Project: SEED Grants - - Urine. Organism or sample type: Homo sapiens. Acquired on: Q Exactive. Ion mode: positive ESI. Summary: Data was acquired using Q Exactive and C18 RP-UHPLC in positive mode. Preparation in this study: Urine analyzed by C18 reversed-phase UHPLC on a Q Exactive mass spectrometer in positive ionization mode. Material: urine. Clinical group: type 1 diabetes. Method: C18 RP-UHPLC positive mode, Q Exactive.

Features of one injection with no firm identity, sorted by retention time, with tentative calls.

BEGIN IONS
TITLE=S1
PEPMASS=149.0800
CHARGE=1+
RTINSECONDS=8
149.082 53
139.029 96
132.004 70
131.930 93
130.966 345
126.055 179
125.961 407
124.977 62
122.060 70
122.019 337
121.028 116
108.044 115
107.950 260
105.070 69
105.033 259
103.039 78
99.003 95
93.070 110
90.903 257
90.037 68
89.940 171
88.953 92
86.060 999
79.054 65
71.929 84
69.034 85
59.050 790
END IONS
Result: Ion C6H13O4+, likely [M+H]+ of C6H12O4; structure open. Some main peaks are unassigned, so the spectrum may be mixed.

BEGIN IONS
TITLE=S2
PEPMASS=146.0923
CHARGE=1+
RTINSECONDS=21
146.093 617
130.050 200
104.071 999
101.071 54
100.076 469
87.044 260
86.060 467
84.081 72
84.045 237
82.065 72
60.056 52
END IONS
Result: [M+H]+ of C5H11N3O2; best candidate, uncertain: 4-guanidinobutanoic acid, NC(N)=NCCCC(=O)O.
Fragment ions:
- m/z 84.045 C4H6NO+ (CH6N2O lost)
- m/z 86.060 C4H8NO+ (CH4N2O lost)
- m/z 87.044 C4H7O2+ (CH5N3 lost)
- m/z 101.071 C4H9N2O+ (CH3NO lost)
- m/z 104.071 C4H10NO2+ (CH2N2 lost)
- m/z 146.093 C5H12N3O2+ (precursor)
Chance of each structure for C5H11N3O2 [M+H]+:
- 4-guanidinobutanoic acid, NC(N)=NCCCC(=O)O (0.55)
- 4-(hydrazinylmethylideneamino)butanoic acid, NN=CNCCCC(=O)O (0.07)
- not listed (0.38)

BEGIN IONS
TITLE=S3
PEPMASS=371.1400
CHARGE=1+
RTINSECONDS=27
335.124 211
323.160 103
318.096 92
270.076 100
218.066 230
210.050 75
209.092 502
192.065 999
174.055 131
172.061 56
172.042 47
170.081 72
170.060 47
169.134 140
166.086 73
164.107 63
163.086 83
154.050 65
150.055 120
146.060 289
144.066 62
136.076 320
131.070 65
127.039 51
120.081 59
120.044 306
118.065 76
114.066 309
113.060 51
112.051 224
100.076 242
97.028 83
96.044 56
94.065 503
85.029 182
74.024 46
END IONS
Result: Low-mass fragments fit 170.081 C8H12NO3+, 169.134 C9H17N2O+, 164.107 C10H14NO+, 154.050 C7H8NO3+, 144.066 C6H10NO3+, 136.076 C8H10NO+, 131.070 C6H11O3+, 127.039 C6H7O3+, 120.081 C8H10N+, 118.065 C8H8N+, 114.066 C4H8N3O+, 113.060 C6H9O2+, 112.051 C4H6N3O+, 100.076 C5H10NO+, 97.028 C5H5O2+, 96.044 C5H6NO+, 94.065 C6H8N+, 85.029 C4H5O2+. Commonly read as 136.076 (tyrosine immonium), though other structures fit. Formula: undetermined. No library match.
